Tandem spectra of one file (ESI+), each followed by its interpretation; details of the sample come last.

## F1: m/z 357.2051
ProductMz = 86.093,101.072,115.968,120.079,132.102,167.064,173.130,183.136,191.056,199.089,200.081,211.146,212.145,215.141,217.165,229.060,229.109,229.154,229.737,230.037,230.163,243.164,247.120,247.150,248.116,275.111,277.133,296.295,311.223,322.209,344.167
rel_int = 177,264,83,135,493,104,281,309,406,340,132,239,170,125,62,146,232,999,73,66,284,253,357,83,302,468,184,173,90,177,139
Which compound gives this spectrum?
Neutral losses: C6H10O4 to 211.146. Low-mass fragments fit 101.072 C4H9N2O+. No confident formula. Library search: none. RT 4.3 min.

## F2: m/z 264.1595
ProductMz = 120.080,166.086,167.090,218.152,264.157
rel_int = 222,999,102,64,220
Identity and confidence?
Tentatively Phe-C6:0, CCCCCC(=O)NC(Cc1ccccc1)C(=O)O (C15H21NO3, [M+H]+). Class: Carboxylic acids and derivatives. RT 4.3 min.
Peak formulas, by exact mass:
m/z 120.080 C8H10N+
m/z 166.086 C9H12NO2+ (loss of C6H10O)
m/z 218.152 C14H20NO+ (loss of CH2O2)
m/z 264.157 C15H22NO3+ (precursor)
Chance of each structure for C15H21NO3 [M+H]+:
Phe-C6:0, CCCCCC(=O)NC(Cc1ccccc1)C(=O)O, p=0.64
2-(4-methylpentanoylamino)-3-phenylpropanoic acid, CC(C)CCC(=O)NC(Cc1ccccc1)C(=O)O, p=0.07
something else, p=0.29

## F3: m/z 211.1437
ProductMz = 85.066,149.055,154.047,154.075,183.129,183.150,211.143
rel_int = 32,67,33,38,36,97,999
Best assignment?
C11H19N2O2+; most likely C11H18N2O2 as [M+H]+. No structure assigned. RT 4.7 min.

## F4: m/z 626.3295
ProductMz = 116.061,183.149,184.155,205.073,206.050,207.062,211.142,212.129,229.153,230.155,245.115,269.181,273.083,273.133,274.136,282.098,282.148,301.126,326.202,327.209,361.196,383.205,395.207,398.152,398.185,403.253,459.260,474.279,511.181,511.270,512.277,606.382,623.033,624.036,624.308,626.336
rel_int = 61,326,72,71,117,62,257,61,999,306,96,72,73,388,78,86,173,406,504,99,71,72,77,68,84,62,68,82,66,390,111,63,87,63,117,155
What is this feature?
C31H44N7O7+; most likely C31H43N7O7 as [M+H]+. No structure assigned. Class: Carboxylic acids and derivatives. A better scan would help confirm this. RT 4.2 min.
Peak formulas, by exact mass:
m/z 183.149 C10H19N2O+
m/z 212.129 C11H18NO3+
m/z 229.153 C11H21N2O3+
m/z 269.181 C9H25N4O5+
m/z 273.083 C9H13N4O6+
m/z 326.202 C11H28N5O6+
m/z 398.185 C20H24N5O4+
m/z 626.336 C31H44N7O7+ (precursor)

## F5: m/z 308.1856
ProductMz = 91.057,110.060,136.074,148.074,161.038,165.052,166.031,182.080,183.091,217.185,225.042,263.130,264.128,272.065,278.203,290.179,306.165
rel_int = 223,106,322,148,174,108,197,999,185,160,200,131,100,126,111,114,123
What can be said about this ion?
[M+H]+ of C17H25NO4; a weak lead is Tyr-C8:0, CCCCCCCC(=O)NC(Cc1ccc(O)cc1)C(=O)O or something close to it. Class: Carboxylic acids and derivatives. RT 4.3 min.
Peak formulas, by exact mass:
m/z 110.060 C6H8NO+
m/z 136.074 C8H10NO+
m/z 148.074 C9H10NO+
m/z 182.080 C9H12NO3+
m/z 263.130 C15H19O4+ (loss of C2H7N)
Chance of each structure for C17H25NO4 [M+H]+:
Tyr-C8:0, CCCCCCCC(=O)NC(Cc1ccc(O)cc1)C(=O)O, p=0.36
something else, p=0.64

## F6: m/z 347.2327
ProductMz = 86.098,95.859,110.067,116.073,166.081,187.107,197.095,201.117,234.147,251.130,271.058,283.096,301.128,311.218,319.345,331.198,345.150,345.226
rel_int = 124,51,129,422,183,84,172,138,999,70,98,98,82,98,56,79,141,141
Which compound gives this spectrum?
The ion is C20H31N2O3+. A better scan would help confirm this. RT 4.2 min.

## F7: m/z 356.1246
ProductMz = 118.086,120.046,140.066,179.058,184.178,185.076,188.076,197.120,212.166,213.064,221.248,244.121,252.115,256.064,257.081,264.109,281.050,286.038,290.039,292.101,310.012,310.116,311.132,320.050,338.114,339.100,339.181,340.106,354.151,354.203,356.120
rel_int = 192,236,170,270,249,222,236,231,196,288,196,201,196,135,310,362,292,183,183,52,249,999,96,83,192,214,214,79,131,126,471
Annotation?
Neutral losses: NH3 to 339.100, H2O to 338.114. Low-mass fragments fit 118.086 C5H12NO2+. No confident formula. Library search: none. RT 4.4 min.

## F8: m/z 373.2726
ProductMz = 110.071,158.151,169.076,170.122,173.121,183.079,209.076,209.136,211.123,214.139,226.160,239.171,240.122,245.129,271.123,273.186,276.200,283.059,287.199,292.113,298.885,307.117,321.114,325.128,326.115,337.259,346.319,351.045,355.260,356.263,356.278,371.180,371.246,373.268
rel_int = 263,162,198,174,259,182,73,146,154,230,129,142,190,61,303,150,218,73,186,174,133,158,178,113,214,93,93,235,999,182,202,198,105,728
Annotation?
Ion formula probably C24H37O3+. Much of the strong signal is not assigned to this ion. RT 4.7 min.

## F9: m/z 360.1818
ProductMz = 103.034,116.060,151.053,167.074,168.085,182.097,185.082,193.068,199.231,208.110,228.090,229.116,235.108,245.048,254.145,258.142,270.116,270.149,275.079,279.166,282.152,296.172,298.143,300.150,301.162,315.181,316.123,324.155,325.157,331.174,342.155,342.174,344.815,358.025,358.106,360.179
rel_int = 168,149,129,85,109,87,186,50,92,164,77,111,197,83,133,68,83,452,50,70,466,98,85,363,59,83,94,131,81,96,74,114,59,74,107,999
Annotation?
Ion formula probably C20H26NO5+. A better scan would help confirm this. RT 4.2 min.

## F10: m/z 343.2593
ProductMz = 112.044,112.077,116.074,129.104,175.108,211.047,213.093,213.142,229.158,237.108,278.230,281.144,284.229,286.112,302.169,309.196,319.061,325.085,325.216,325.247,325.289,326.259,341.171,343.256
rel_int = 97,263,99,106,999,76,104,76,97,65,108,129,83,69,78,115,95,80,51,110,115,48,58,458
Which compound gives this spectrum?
Ion formula probably C18H35N2O4+. A better scan would help confirm this. RT 4.7 min.
Peak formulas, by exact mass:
m/z 112.077 C6H10NO+
m/z 129.104 C6H13N2O+
m/z 175.108 C7H15N2O3+
m/z 229.158 C16H21O+
m/z 278.230 C14H32NO4+ (loss of C4H3N)
m/z 325.247 C18H33N2O3+ (loss of H2O)
m/z 343.256 C18H35N2O4+ (precursor)

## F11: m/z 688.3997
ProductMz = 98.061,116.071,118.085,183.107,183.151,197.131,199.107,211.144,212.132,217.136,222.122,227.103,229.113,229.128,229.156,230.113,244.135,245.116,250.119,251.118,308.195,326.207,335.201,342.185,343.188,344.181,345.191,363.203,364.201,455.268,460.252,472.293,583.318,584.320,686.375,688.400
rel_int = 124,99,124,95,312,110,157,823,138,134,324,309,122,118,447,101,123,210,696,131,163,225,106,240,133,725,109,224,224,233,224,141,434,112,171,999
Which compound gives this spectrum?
Low-mass fragments fit 118.085 C5H12NO2+, 116.071 C5H10NO2+. No confident formula. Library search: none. RT 4.1 min.

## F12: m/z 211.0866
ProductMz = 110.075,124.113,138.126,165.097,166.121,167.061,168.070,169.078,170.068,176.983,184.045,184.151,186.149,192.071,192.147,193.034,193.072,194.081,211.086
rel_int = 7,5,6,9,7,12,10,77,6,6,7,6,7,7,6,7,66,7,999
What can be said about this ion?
[M+H]+ of C13H10N2O, probably 1-acetyl beta carboline, CC(=O)c1nccc2c1[nH]c1ccccc12. Class: Harmala alkaloids. A better scan would help confirm this. RT 4.3 min.
Peak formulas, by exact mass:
m/z 167.061 C11H7N2+ (loss of C2H4O)
m/z 169.078 C11H9N2+ (loss of C2H2O)
m/z 211.086 C13H11N2O+ (precursor)
Chance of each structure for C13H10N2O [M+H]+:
1-acetyl beta carboline, CC(=O)c1nccc2c1[nH]c1ccccc12, p=0.88
something else, p=0.12

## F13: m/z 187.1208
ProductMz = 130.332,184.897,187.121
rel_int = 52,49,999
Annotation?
The ion is C10H16N2Na+. This ion alone may not settle the call. RT 4.3 min.

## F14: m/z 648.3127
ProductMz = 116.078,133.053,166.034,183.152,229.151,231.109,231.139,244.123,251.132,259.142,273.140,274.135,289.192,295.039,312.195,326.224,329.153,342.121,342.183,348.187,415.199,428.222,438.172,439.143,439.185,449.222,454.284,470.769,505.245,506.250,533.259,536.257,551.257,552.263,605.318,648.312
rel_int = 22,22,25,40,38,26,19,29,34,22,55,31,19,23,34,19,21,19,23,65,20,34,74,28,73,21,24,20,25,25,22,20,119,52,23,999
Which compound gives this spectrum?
C31H43N7NaO7+; most likely C31H43N7O7 as [M+Na]+. No structure assigned. This ion alone may not settle the call. RT 4.4 min.
Peak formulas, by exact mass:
m/z 229.151 C9H22N2NaO3+
m/z 231.139 C15H19O2+
m/z 244.123 C5H18N5O6+
m/z 251.132 C8H19N4O5+
m/z 439.143 C21H24N2NaO7+
m/z 648.312 C31H43N7NaO7+ (precursor)

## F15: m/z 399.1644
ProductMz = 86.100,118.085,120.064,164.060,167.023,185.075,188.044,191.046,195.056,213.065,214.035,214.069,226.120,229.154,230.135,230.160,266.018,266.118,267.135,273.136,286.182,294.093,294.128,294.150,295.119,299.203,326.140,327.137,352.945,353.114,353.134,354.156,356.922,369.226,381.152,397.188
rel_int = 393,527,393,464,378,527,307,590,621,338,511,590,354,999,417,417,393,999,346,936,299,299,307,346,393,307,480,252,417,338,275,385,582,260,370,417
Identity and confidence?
C20H23N4O5+; most likely C20H22N4O5 as [M+H]+. No structure assigned. A better scan would help confirm this. RT 4.3 min.
Peak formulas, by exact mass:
m/z 118.085 C5H12NO2+
m/z 188.044 C9H6N3O2+
m/z 191.046 C9H7N2O3+
m/z 195.056 C12H7N2O+
m/z 213.065 C12H9N2O2+
m/z 266.118 C17H16NO2+
m/z 294.150 C19H20NO2+
m/z 295.119 C16H15N4O2+
m/z 326.140 C19H20NO4+ (loss of CH3N3O)
m/z 327.137 C18H19N2O4+ (loss of C2H4N2O)
m/z 353.114 C19H17N2O5+ (loss of CH6N2)
m/z 381.152 C20H21N4O4+ (loss of H2O)
Chance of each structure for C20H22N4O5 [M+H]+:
CC(C)C(NC(=O)c1cc2c(cn1)[nH]c1ccccc12)C(=O)NC(CO)C(=O)O (in silico), p=0.18
something else, p=0.82

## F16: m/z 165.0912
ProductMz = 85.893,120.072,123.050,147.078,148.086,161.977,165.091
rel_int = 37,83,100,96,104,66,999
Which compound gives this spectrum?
The ion is C10H13O2+. A better scan would help confirm this. RT 4.6 min.

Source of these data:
Organism or sample type: Staphylococcus epidermidis
MS platform: maXis
Material: bacterial culture supernatant extract
Setting: healthy human skin isolate
Extract: methanol
Medium: Tryptic Soy Broth
Data set: Staphylococcus healthy skin isolates
